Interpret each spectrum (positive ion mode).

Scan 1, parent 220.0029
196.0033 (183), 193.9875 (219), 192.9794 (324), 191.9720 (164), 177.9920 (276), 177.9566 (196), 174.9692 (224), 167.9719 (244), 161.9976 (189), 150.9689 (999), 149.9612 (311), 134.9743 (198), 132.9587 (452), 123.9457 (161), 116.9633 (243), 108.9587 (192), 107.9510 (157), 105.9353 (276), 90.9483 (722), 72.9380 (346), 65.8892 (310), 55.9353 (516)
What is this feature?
Likely inorganic or metal-containing ion. It comes off at 0.2 min.

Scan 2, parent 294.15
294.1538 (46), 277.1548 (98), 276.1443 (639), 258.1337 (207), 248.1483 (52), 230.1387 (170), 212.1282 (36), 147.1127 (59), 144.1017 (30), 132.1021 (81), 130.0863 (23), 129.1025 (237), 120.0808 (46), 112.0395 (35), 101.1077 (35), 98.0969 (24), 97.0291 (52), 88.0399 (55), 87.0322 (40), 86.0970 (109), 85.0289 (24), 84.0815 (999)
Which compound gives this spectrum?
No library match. No confident formula. It comes off at 0.5 min.

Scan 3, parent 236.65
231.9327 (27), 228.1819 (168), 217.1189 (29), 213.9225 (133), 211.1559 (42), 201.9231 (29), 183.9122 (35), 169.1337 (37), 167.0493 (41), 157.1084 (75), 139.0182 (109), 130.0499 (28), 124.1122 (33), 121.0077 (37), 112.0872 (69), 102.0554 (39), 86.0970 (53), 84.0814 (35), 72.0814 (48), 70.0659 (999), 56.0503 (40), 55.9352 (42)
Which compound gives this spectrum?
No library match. No confident formula. It comes off at 0.8 min.

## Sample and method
Acquired on: Q Exactive Plus
Preparation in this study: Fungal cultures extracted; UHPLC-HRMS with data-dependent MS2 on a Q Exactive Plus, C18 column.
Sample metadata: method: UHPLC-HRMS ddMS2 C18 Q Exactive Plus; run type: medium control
Dataset: environmental fungi dataset 01
